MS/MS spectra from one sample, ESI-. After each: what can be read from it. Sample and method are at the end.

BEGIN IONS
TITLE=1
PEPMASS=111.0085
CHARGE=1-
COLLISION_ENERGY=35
41.9985 19
49.9799 7
67.0188 65 C4H3O- loss of CO2
111.0085 100 precursor
END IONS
Likely formula C5H4O3 ([M-H]-, ion C5H3O3-). Eluted at 1.1 min.
Candidates for C5H4O3 [M-H]-, with the chance of each: 3-Furoic acid, O=C(O)c1ccoc1, p=0.08; 2-Furoic acid, O=C(O)c1ccco1, p=0.07; Itaconic anhydride, C=C1CC(=O)OC1=O, p=0.05; none of these, p=0.80

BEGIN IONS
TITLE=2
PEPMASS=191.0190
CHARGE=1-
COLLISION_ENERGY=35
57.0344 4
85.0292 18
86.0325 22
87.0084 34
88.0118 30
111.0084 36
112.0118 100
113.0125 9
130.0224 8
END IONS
Composition C6H7O7-; not identified further. Some main peaks are unassigned, so the spectrum may be mixed. Eluted at 1.1 min.

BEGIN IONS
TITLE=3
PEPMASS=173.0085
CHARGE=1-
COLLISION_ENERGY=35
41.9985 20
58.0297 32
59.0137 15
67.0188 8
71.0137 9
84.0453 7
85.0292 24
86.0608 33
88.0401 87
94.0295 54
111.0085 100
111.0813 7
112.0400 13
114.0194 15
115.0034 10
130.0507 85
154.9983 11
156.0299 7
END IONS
Likely formula C6H6O6 ([M-H]-, ion C6H5O6-). Some main peaks are unassigned, so the spectrum may be mixed. Eluted at 1.1 min.

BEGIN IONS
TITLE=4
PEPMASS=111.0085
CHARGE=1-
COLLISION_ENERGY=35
41.9985 16
66.0999 7
67.0188 75 C4H3O- loss of CO2
68.9957 11
88.8707 7
96.9489 6
96.9765 6
111.0085 100 precursor
END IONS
Likely formula C5H4O3 ([M-H]-, ion C5H3O3-). Eluted at 1.1 min.
Candidates for C5H4O3 [M-H]-, with the chance of each: 3-Furoic acid, O=C(O)c1ccoc1, p=0.06; 4-hydroxy-5-methylidenefuran-2-one, C=C1OC(=O)C=C1O, p=0.05; 2-Furoic acid, O=C(O)c1ccco1, p=0.04; none of these, p=0.85

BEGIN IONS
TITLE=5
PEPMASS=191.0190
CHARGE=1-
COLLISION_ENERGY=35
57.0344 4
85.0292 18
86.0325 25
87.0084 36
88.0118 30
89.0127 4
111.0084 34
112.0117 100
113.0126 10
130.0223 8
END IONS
Composition C6H7O7-; not identified further. Some main peaks are unassigned, so the spectrum may be mixed. Eluted at 1.1 min.

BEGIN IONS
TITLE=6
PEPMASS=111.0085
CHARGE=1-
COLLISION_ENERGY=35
41.9985 23
67.0188 75 C4H3O- loss of CO2
68.9956 17
111.0085 100 precursor
END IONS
Likely formula C5H4O3 ([M-H]-, ion C5H3O3-). A better scan would help confirm this. Eluted at 1.1 min.
Candidates for C5H4O3 [M-H]-, with the chance of each: 3-Furoic acid, O=C(O)c1ccoc1, p=0.27; 2-Furoic acid, O=C(O)c1ccco1, p=0.04; none of these, p=0.69

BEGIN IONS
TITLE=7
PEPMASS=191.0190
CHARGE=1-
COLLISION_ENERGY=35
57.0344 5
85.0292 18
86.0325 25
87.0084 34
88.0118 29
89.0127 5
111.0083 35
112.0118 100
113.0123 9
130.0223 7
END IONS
Composition C6H7O7-; not identified further. Some main peaks are unassigned, so the spectrum may be mixed. Eluted at 1.1 min.

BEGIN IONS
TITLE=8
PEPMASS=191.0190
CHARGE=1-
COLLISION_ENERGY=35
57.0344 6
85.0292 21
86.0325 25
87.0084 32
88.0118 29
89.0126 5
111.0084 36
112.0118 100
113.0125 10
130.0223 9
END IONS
Composition C6H7O7-; not identified further. Some main peaks are unassigned, so the spectrum may be mixed. Eluted at 1.1 min.

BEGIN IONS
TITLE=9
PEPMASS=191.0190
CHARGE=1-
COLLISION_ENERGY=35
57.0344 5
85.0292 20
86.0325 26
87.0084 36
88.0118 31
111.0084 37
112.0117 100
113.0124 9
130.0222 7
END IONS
Composition C6H7O7-; not identified further. Some main peaks are unassigned, so the spectrum may be mixed. Eluted at 1.2 min.

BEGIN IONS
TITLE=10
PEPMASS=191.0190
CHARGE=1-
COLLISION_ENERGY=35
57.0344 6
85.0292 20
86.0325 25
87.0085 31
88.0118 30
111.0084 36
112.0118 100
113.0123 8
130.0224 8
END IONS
Composition C6H7O7-; not identified further. Some main peaks are unassigned, so the spectrum may be mixed. Eluted at 1.2 min.

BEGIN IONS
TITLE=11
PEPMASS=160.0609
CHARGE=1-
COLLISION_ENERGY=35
72.0453 24 C3H6NO- loss of C3H4O3
74.0245 100 C2H4NO2- glycinate
98.0245 14 C4H4NO2- loss of C2H6O2
116.0350 40 C4H6NO3- loss of C2H4O
160.0611 10 precursor
END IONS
[M-H]- of C6H11NO4, probably N-acetyl-threonine, CC(=O)NC(C(=O)O)C(C)O. Eluted at 1.2 min.
Candidates for C6H11NO4 [M-H]-, with the chance of each: N-acetyl-threonine, CC(=O)NC(C(=O)O)C(C)O, p=0.82; none of these, p=0.18

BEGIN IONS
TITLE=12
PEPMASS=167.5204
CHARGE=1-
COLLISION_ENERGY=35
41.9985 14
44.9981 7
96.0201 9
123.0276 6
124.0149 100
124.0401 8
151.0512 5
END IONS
Unassigned. Eluted at 1.2 min.

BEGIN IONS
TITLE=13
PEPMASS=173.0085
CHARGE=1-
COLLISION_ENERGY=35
41.9985 10
57.0344 7 C3H5O-
67.0188 8 C4H3O-
84.0453 4
85.0292 18 C4H5O2- loss of C2O4
86.0608 25
111.0084 100 C5H3O3- loss of CH2O3
111.0812 7
130.0506 25
131.0822 5
END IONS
Likely formula C6H6O6 ([M-H]-, ion C6H5O6-). Eluted at 1.2 min.
Candidates, with the chance of each: 3,4-dihydroxyhexa-2,4-dienedioic acid, O=C(O)C=C(O)C(O)=CC(=O)O as [M-H]-, p=0.06; Citric acid, O=C(O)CC(O)(CC(=O)O)C(=O)O as [M-H-H2O]-, p=0.04; none of these, p=0.90

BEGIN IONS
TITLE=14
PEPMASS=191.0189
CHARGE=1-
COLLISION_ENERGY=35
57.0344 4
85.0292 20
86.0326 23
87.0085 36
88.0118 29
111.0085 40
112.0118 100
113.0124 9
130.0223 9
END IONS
Composition C6H7O7-; not identified further. Some main peaks are unassigned, so the spectrum may be mixed. Eluted at 1.2 min.

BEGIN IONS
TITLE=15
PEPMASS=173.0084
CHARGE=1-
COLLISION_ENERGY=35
41.9985 10
57.0345 6 C3H5O-
67.0187 8 C4H3O-
85.0292 19 C4H5O2- loss of C2O4
86.0608 24
111.0084 100 C5H3O3- loss of CH2O3
111.0815 5
112.0119 5
112.0402 6
130.0505 29
131.0823 6
END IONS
Likely formula C6H6O6 ([M-H]-, ion C6H5O6-). Eluted at 1.2 min.
Candidates, with the chance of each: 3,4-dihydroxyhexa-2,4-dienedioic acid, O=C(O)C=C(O)C(O)=CC(=O)O as [M-H]-, p=0.06; Citric acid, O=C(O)CC(O)(CC(=O)O)C(=O)O as [M-H-H2O]-, p=0.04; none of these, p=0.90

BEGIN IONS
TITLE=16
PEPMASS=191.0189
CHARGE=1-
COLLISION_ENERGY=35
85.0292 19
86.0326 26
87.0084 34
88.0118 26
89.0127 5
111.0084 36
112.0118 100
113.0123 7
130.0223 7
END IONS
Composition C6H7O7-; not identified further. Some main peaks are unassigned, so the spectrum may be mixed. Eluted at 1.2 min.

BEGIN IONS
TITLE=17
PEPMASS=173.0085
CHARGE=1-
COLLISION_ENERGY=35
41.9985 11
57.0345 7 C3H5O-
67.0188 7 C4H3O-
84.0451 6
85.0292 19 C4H5O2- loss of C2O4
86.0608 32
103.0511 6
111.0084 100 C5H3O3- loss of CH2O3
111.0812 7
112.0117 6
130.0507 25
131.0824 9
END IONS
Likely formula C6H6O6 ([M-H]-, ion C6H5O6-). Eluted at 1.2 min.
Candidates, with the chance of each: 3,4-dihydroxyhexa-2,4-dienedioic acid, O=C(O)C=C(O)C(O)=CC(=O)O as [M-H]-, p=0.06; Citric acid, O=C(O)CC(O)(CC(=O)O)C(=O)O as [M-H-H2O]-, p=0.04; none of these, p=0.90

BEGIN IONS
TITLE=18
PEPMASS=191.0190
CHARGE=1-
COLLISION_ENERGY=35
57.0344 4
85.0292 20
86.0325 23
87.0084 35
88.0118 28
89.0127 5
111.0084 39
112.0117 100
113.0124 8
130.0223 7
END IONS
Composition C6H7O7-; not identified further. Some main peaks are unassigned, so the spectrum may be mixed. Eluted at 1.2 min.

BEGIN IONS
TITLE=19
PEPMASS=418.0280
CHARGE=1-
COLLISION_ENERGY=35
96.9597 100 HO4S-
110.0244 17 C5H4NO2-
128.0349 10 C5H6NO3-
240.0505 13 C10H10NO6-
END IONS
Likely formula C11H17NO14S ([M-H]-, ion C11H16NO14S-). Eluted at 1.2 min.
Candidates for C11H17NO14S [M-H]-, with the chance of each: O=C(O)CCC(NC(=O)C(O)C(OS(=O)(=O)O)C(O)C(O)C(=O)O)C(=O)O (in silico), p=0.08; O=C(O)CCC(NC(=O)C(O)C(O)C(OS(=O)(=O)O)C(O)C(=O)O)C(=O)O (in silico), p=0.06; O=C(O)CCC(NC(=O)C(OS(=O)(=O)O)C(O)C(O)C(O)C(=O)O)C(=O)O (in silico), p=0.04; none of these, p=0.82

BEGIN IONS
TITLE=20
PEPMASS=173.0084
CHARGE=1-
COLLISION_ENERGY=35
41.9985 11
57.0345 12 C3H5O-
58.0297 4
67.0188 6 C4H3O-
84.0452 6
85.0292 80 C4H5O2- loss of C2O4
86.0608 31
103.0510 9
111.0084 100 C5H3O3- loss of CH2O3
111.0814 6
127.0761 6
129.0189 15 C5H5O4- loss of CO2
130.0506 28
131.0821 12
END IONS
Likely formula C6H6O6 ([M-H]-, ion C6H5O6-). Eluted at 1.2 min.
Candidates, with the chance of each: 3,4-dihydroxyhexa-2,4-dienedioic acid, O=C(O)C=C(O)C(O)=CC(=O)O as [M-H]-, p=0.06; Citric acid, O=C(O)CC(O)(CC(=O)O)C(=O)O as [M-H-H2O]-, p=0.04; none of these, p=0.90

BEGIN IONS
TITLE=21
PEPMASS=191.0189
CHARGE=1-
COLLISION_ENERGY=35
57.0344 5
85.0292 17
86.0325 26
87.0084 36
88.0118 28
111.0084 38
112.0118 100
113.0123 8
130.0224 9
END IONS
Composition C6H7O7-; not identified further. Some main peaks are unassigned, so the spectrum may be mixed. Eluted at 1.2 min.

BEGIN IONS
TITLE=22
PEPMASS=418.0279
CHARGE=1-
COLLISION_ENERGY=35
96.9597 100 HO4S-
110.0244 17 C5H4NO2-
128.0350 11 C5H6NO3-
240.0505 12 C10H10NO6-
END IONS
Likely formula C11H17NO14S ([M-H]-, ion C11H16NO14S-). Eluted at 1.2 min.
Candidates for C11H17NO14S [M-H]-, with the chance of each: O=C(O)CCC(NC(=O)C(O)C(OS(=O)(=O)O)C(O)C(O)C(=O)O)C(=O)O (in silico), p=0.08; O=C(O)CCC(NC(=O)C(O)C(O)C(OS(=O)(=O)O)C(O)C(=O)O)C(=O)O (in silico), p=0.06; O=C(O)CCC(NC(=O)C(OS(=O)(=O)O)C(O)C(O)C(O)C(=O)O)C(=O)O (in silico), p=0.04; none of these, p=0.82

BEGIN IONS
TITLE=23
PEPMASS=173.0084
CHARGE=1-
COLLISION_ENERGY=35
85.0292 100 C4H5O2- loss of C2O4
86.0608 7
111.0084 19 C5H3O3- loss of CH2O3
129.0190 16 C5H5O4- loss of CO2
END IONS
[M-H]- of C6H6O6, probably Aconitic acid, O=C(O)C=C(CC(=O)O)C(=O)O. Eluted at 1.2 min.
Candidates for C6H6O6 [M-H]-, with the chance of each: Aconitic acid, O=C(O)C=C(CC(=O)O)C(=O)O, p=0.87; none of these, p=0.13

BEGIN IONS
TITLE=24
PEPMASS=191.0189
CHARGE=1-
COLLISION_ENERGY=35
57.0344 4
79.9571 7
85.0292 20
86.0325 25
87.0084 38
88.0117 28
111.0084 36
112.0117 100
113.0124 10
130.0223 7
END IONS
Composition C6H7O7-; not identified further. Some main peaks are unassigned, so the spectrum may be mixed. Eluted at 1.2 min.

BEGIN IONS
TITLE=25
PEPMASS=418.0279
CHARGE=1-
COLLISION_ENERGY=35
96.9597 100 HO4S-
110.0244 17 C5H4NO2-
111.0196 10
128.0350 12 C5H6NO3-
240.0506 12 C10H10NO6-
END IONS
Likely formula C11H17NO14S ([M-H]-, ion C11H16NO14S-). Eluted at 1.3 min.
Candidates for C11H17NO14S [M-H]-, with the chance of each: O=C(O)CCC(NC(=O)C(O)C(OS(=O)(=O)O)C(O)C(O)C(=O)O)C(=O)O (in silico), p=0.08; O=C(O)CCC(NC(=O)C(O)C(O)C(OS(=O)(=O)O)C(O)C(=O)O)C(=O)O (in silico), p=0.06; O=C(O)CCC(NC(=O)C(OS(=O)(=O)O)C(O)C(O)C(O)C(=O)O)C(=O)O (in silico), p=0.04; none of these, p=0.82

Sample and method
Instrument: Thermo Orbitrap Exploris 480
Preparation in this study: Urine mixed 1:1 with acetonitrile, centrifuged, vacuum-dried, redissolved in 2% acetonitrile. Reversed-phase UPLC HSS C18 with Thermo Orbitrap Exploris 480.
Run type: pooled QC
Sample metadata: sample source: Solvent Mixture; material: Urine; chromatography: Reversed phase; ACQUITY UPLC HSS C18 (100 x 2.1mm,1.8um)
Project: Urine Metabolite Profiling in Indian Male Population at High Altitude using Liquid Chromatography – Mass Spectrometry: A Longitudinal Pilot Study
